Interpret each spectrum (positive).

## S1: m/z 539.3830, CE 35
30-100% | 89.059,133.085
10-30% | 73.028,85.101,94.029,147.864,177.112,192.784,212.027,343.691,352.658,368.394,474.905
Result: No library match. No formula scored well. The spectrum may be mixed. It comes off at 1.4 min.

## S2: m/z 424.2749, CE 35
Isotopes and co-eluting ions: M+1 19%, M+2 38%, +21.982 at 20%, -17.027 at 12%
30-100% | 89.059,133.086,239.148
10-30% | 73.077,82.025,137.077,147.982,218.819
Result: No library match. No formula scored well. It comes off at 1.6 min.

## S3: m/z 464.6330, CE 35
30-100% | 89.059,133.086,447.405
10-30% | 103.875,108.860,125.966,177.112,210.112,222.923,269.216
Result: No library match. No formula scored well. The spectrum may be mixed. It comes off at 1.2 min.

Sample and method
Organism: Homo sapiens
Acquired on: Obitrap ID-X Tribrid
Study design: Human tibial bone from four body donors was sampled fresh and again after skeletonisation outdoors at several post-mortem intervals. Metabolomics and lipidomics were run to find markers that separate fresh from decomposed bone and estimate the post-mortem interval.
Time: 219 days post-mortem
Method: HILIC, positive ESI, metabolomics
Decomposition stage: Skeletonised
Clinical group: deceased body donor
Material: tibial bone
Study: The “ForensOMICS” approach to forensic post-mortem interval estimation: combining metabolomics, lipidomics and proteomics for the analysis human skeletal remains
